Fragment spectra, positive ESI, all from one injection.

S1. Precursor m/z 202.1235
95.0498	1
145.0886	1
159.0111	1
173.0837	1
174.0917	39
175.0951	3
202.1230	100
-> [M+H]+ of C13H15NO; best candidate, uncertain: 6-ethoxy-2,4-dimethylquinoline, CCOc1ccc2nc(C)cc(C)c2c1. (p = 0.66). Eluted at 18.7 min.
Possible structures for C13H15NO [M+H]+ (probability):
- 6-ethoxy-2,4-dimethylquinoline, CCOc1ccc2nc(C)cc(C)c2c1 (0.66)
- not listed (0.34)
Peak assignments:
- m/z 174.0917 C11H12NO+
- m/z 202.1230 precursor

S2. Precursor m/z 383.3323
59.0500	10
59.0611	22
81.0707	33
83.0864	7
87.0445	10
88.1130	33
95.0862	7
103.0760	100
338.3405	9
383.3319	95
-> Ion formula probably C27H43O+. This spectrum alone may not be enough to confirm it. Much of the strong signal is not assigned to this ion. Eluted at 18.5 min.

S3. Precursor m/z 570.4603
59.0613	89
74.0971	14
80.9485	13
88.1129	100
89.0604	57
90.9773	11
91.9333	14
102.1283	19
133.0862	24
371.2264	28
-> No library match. No formula scored well. Fragments with one fitting formula: 102.1283 C6H16N+, 89.0604 C4H9O2+, 88.1129 C5H14N+, 74.0971 C4H12N+, 59.0613 C2H7N2+. Commonly read as 89.0604 (polyethylene glycol unit), though other structures fit. Eluted at 18.2 min.

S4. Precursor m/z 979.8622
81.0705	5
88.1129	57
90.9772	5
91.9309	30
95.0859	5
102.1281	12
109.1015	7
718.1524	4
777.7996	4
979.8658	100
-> Ion formula C62H116NaO6+; adduct and structure open. Another ion of the same compound would help confirm this. Eluted at 17.8 min.

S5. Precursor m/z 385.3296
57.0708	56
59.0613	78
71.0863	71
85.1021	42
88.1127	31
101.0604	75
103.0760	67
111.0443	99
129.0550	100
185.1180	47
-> Ion C23H45O4+, likely [M+H]+ of C23H44O4; structure open. Class: Fatty Acyls. (p = 0.77). Eluted at 18.3 min.
Possible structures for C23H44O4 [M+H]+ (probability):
- CCCCCCCCCCCCCOC(=O)CCCCC(=O)OCC(C)C (in silico) (0.08)
- CCCCCCCCCCCCCOC(=O)CCCCC(=O)OCCCC (in silico) (0.03)
- not listed (0.89)
Peak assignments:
- m/z 57.0708 C4H9+
- m/z 71.0863 C5H11+
- m/z 85.1021 C6H13+
- m/z 101.0604 C5H9O2+
- m/z 103.0760 C5H11O2+
- m/z 111.0443 C6H7O2+
- m/z 129.0550 C6H9O3+
- m/z 185.1180 C10H17O3+

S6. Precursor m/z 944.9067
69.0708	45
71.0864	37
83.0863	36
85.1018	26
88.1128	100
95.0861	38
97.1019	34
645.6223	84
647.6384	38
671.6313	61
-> Ion formula probably C61H118NO5+. This scan alone may not settle the call. (p = 0.68). Eluted at 17.8 min.
Peak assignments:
- m/z 69.0708 C5H9+
- m/z 71.0864 C5H11+
- m/z 83.0863 C6H11+
- m/z 85.1018 C6H13+
- m/z 95.0861 C7H11+
- m/z 97.1019 C7H13+
- m/z 645.6223 C43H81O3+
- m/z 647.6384 C43H83O3+

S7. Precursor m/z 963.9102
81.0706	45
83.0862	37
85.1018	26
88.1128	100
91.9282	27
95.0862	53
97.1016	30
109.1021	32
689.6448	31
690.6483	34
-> Ion formula C61H120NO6+; adduct and structure open. What was isolated is the M+1 isotope of that ion. (p = 0.93). Eluted at 17.8 min.

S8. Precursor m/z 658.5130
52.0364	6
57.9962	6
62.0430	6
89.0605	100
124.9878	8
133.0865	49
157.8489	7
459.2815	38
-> Ion C33H72NO11+, likely [M+NH4]+ of C33H68O11; structure open. Class: Organooxygen compounds. (p = 0.76). Eluted at 18.6 min.
Possible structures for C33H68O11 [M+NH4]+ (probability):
- C13-Alcohol-10-ethoxylate, CCCCCCCCCCCCCOCCOCCOCCOCCOCCOCCOCCOCCOCCOCCO (0.14)
- CCCCCCCCCCCC(C)OCCOCCOCCOCCOCCOCCOCCOCCOCCOCCO (0.14)
- CC(C)CCCCCCCCCCOCCOCCOCCOCCOCCOCCOCCOCCOCCOCCO (0.05)
- not listed (0.67)
Peak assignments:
- m/z 89.0605 C4H9O2+
- m/z 133.0865 C6H13O3+
- m/z 459.2815 C20H43O11+

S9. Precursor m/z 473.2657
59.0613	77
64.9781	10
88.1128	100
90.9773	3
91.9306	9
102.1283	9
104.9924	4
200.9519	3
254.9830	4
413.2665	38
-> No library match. No formula scored well. Fragments with one fitting formula: 102.1283 C6H16N+, 88.1128 C5H14N+, 59.0613 C2H7N2+. Eluted at 18.3 min.

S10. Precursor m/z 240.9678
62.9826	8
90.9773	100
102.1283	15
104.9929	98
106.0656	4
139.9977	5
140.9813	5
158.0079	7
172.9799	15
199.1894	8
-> Likely salt cluster ion: C4H5O6Na4+. (p = 0.97). Eluted at 18.5 min.

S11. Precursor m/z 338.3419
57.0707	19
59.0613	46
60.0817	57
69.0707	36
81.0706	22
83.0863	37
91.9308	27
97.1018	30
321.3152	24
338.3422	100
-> Ion C22H44NO+, likely [M+H]+ of C22H43NO; structure open. (p = 0.81). Eluted at 17.8 min.
Peak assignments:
- m/z 57.0707 C4H9+
- m/z 60.0817 C3H10N+
- m/z 69.0707 C5H9+
- m/z 81.0706 C6H9+
- m/z 83.0863 C6H11+
- m/z 97.1018 C7H13+
- m/z 321.3152 C22H41O+
- m/z 338.3422 precursor

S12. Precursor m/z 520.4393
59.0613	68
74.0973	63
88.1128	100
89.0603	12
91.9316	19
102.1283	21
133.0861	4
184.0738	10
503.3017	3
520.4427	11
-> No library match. No formula scored well. Fragments with one fitting formula: 102.1283 C6H16N+, 89.0603 C4H9O2+, 88.1128 C5H14N+, 74.0973 C4H12N+, 59.0613 C2H7N2+. Eluted at 18.4 min.

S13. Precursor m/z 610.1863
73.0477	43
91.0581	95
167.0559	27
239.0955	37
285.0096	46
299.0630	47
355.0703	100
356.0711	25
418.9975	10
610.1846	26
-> Reads as siloxane background ion. (p = 0.95). Eluted at 18.6 min.

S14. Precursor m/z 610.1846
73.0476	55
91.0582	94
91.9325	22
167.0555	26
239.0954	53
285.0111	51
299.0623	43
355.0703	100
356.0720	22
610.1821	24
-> Reads as siloxane background ion. (p = 0.95). Eluted at 18.0 min.

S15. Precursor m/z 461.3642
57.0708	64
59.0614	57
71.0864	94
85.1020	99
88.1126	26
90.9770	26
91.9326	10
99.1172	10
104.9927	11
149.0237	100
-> Tentatively 2-O-(8-methylnonyl) 1-O-undecyl benzene-1,2-dicarboxylate, CCCCCCCCCCCOC(=O)c1ccccc1C(=O)OCCCCCCCC(C)C or a related isomer (C29H48O4, [M+H]+). This scan alone may not settle the call. (p = 0.51). Eluted at 18.3 min.
Peak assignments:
- m/z 57.0708 C4H9+
- m/z 71.0864 C5H11+
- m/z 85.1020 C6H13+
- m/z 99.1172 C7H15+
- m/z 149.0237 C8H5O3+

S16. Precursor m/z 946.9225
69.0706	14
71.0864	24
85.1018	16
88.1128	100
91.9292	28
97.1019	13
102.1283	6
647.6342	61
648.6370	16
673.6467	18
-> Ion formula probably C61H120NO5+. Another ion of the same compound would help confirm this. (p = 0.53). Eluted at 18.1 min.
Peak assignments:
- m/z 69.0706 C5H9+
- m/z 71.0864 C5H11+
- m/z 85.1018 C6H13+
- m/z 88.1128 C5H14N+
- m/z 97.1019 C7H13+
- m/z 102.1283 C6H16N+
- m/z 647.6342 C43H83O3+

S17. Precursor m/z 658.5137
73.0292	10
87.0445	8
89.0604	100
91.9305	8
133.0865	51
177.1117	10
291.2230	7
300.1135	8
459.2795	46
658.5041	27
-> Ion C33H72NO11+, likely [M+NH4]+ of C33H68O11; structure open. Class: Organooxygen compounds. (p = 0.76). Eluted at 18.0 min.
Possible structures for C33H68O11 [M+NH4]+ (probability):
- C13-Alcohol-10-ethoxylate, CCCCCCCCCCCCCOCCOCCOCCOCCOCCOCCOCCOCCOCCOCCO (0.14)
- CCCCCCCCCCCC(C)OCCOCCOCCOCCOCCOCCOCCOCCOCCOCCO (0.14)
- CC(C)CCCCCCCCCCOCCOCCOCCOCCOCCOCCOCCOCCOCCOCCO (0.05)
- not listed (0.67)
Peak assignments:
- m/z 73.0292 C3H5O2+
- m/z 87.0445 C4H7O2+
- m/z 89.0604 C4H9O2+
- m/z 133.0865 C6H13O3+
- m/z 177.1117 C8H17O4+
- m/z 459.2795 C20H43O11+

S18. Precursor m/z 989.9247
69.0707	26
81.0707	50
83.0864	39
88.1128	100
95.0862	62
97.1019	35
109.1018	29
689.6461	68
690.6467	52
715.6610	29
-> Ion formula C63H122NO6+; adduct and structure open. Class: Glycerolipids. What was isolated is the M+1 isotope of that ion. (p = 0.96). Eluted at 17.8 min.

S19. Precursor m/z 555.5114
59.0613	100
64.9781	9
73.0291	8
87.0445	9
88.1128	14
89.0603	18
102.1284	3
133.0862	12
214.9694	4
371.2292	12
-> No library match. No formula scored well. Fragments with one fitting formula: 89.0603 C4H9O2+, 88.1128 C5H14N+, 87.0445 C4H7O2+, 73.0291 C3H5O2+, 59.0613 C2H7N2+. Commonly read as 89.0603 (polyethylene glycol unit), though other structures fit. Eluted at 18.8 min.

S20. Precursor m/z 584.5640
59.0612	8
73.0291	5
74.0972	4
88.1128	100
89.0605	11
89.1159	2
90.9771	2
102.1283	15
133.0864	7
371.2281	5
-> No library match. Tentative formulas, best first: C36H74NO4+ 0.55. Fragments with one fitting formula: 102.1283 C6H16N+, 89.0605 C4H9O2+, 88.1128 C5H14N+. Eluted at 18.6 min.

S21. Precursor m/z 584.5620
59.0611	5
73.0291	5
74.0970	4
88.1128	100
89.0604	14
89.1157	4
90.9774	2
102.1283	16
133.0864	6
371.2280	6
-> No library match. Tentative formulas, best first: C36H74NO4+ 0.61. Fragments with one fitting formula: 102.1283 C6H16N+, 89.0604 C4H9O2+, 88.1128 C5H14N+, 73.0291 C3H5O2+. Eluted at 17.9 min.

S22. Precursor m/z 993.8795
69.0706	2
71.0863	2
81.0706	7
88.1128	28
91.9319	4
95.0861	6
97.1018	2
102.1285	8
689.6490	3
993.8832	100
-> Ion formula C63H118NaO6+; adduct and structure open. Another ion of the same compound would help confirm this. Eluted at 17.9 min.

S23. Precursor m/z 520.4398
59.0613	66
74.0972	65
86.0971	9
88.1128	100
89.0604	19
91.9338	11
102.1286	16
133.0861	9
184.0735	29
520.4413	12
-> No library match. No formula scored well. Fragments with one fitting formula: 102.1286 C6H16N+, 89.0604 C4H9O2+, 88.1128 C5H14N+, 86.0971 C5H12N+, 74.0972 C4H12N+, 59.0613 C2H7N2+. Commonly read as 89.0604 (polyethylene glycol unit), though other structures fit. Eluted at 18.0 min.

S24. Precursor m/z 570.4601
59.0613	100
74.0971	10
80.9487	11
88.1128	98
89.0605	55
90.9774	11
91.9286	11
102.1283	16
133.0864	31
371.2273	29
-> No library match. No formula scored well. Fragments with one fitting formula: 102.1283 C6H16N+, 89.0605 C4H9O2+, 88.1128 C5H14N+, 74.0971 C4H12N+, 59.0613 C2H7N2+. Commonly read as 89.0605 (polyethylene glycol unit), though other structures fit. Eluted at 18.6 min.

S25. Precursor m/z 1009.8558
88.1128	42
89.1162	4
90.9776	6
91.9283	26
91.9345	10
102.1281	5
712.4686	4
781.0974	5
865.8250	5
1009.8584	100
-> Ion formula C63H118KO6+; adduct and structure open. Another ion of the same compound would help confirm this. Eluted at 17.9 min.

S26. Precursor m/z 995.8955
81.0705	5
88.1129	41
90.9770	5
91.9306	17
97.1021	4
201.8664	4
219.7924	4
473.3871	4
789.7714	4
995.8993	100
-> Ion formula C63H120NaO6+; adduct and structure open. Another ion of the same compound would help confirm this. Eluted at 18.1 min.

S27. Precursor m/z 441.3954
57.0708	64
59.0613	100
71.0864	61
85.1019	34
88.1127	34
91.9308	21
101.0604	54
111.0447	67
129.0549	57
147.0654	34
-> Ion C27H53O4+, likely [M+H]+ of C27H52O4; structure open. Class: Fatty Acyls. (p = 0.90). Eluted at 18.5 min.
Possible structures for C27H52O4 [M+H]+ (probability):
- CCCCCCCCCCCCCOC(=O)CCCCC(=O)OCCCCCCCC (in silico) (0.14)
- not listed (0.86)
Peak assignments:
- m/z 57.0708 C4H9+
- m/z 71.0864 C5H11+
- m/z 85.1019 C6H13+
- m/z 101.0604 C5H9O2+
- m/z 111.0447 C6H7O2+
- m/z 129.0549 C6H9O3+
- m/z 147.0654 C6H11O4+

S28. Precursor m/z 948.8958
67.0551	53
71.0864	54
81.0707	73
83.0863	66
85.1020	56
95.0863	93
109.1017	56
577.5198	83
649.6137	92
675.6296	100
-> Ion formula probably C60H118NO6+. Class: Glycerolipids. (p = 0.89). Eluted at 17.8 min.
Peak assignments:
- m/z 67.0551 C5H7+
- m/z 71.0864 C5H11+
- m/z 81.0707 C6H9+
- m/z 83.0863 C6H11+
- m/z 85.1020 C6H13+
- m/z 95.0863 C7H11+
- m/z 109.1017 C8H13+
- m/z 577.5198 C37H69O4+
- m/z 649.6137 C42H81O4+
- m/z 675.6296 C44H83O4+

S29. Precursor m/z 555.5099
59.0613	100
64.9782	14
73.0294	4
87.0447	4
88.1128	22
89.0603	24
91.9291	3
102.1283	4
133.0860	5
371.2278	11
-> Ion formula probably C33H67N2O4+. Another ion of the same compound would help confirm this. (p = 0.70). Eluted at 18.1 min.
Peak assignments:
- m/z 59.0613 C2H7N2+
- m/z 88.1128 C5H14N+
- m/z 102.1283 C6H16N+

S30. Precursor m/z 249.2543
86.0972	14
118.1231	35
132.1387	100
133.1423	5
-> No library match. No formula scored well. Fragments with one fitting formula: 132.1387 C7H18NO+, 118.1231 C6H16NO+. Eluted at 18.4 min.

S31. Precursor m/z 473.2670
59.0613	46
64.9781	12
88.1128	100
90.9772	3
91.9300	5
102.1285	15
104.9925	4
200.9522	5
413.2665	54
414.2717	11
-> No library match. No formula scored well. Fragments with one fitting formula: 102.1285 C6H16N+, 88.1128 C5H14N+, 59.0613 C2H7N2+. Eluted at 18.7 min.

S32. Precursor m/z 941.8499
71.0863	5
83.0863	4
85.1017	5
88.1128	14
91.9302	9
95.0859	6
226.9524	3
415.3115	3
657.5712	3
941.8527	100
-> Ion formula probably C56H113N2O8+. This scan alone may not settle the call. (p = 0.70). Eluted at 17.9 min.
Peak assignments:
- m/z 71.0863 C5H11+
- m/z 83.0863 C6H11+
- m/z 85.1017 C6H13+
- m/z 88.1128 C5H14N+
- m/z 95.0859 C7H11+
- m/z 657.5712 C39H77O7+
- m/z 941.8527 precursor

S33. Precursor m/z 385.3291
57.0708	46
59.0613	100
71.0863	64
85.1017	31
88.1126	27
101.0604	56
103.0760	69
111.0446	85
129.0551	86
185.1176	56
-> Ion C23H45O4+, likely [M+H]+ of C23H44O4; structure open. Class: Fatty Acyls. (p = 0.77). Eluted at 18.9 min.
Possible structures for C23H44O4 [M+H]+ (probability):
- CCCCCCCCCCCCCOC(=O)CCCCC(=O)OCC(C)C (in silico) (0.08)
- CCCCCCCCCCCCCOC(=O)CCCCC(=O)OCCCC (in silico) (0.03)
- not listed (0.89)
Peak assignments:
- m/z 57.0708 C4H9+
- m/z 71.0863 C5H11+
- m/z 85.1017 C6H13+
- m/z 101.0604 C5H9O2+
- m/z 103.0760 C5H11O2+
- m/z 111.0446 C6H7O2+
- m/z 129.0551 C6H9O3+
- m/z 185.1176 C10H17O3+

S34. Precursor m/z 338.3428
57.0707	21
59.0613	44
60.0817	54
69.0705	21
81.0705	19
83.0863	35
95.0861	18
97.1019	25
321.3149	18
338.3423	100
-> Ion C22H44NO+, likely [M+H]+ of C22H43NO; structure open. (p = 0.81). Eluted at 18.5 min.
Peak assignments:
- m/z 57.0707 C4H9+
- m/z 60.0817 C3H10N+
- m/z 69.0705 C5H9+
- m/z 81.0705 C6H9+
- m/z 83.0863 C6H11+
- m/z 95.0861 C7H11+
- m/z 97.1019 C7H13+
- m/z 321.3149 C22H41O+
- m/z 338.3423 precursor

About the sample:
Organism: Homo sapiens
Mass spectrometer: Q-Exactive
Preparation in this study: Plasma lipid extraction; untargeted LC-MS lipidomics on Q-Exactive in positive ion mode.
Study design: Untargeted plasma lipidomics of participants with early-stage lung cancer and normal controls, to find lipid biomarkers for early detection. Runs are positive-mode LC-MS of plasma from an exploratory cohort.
Method: positive mode LC-MS, Q-Exactive
Clinical group: normal control
Material: plasma
Study: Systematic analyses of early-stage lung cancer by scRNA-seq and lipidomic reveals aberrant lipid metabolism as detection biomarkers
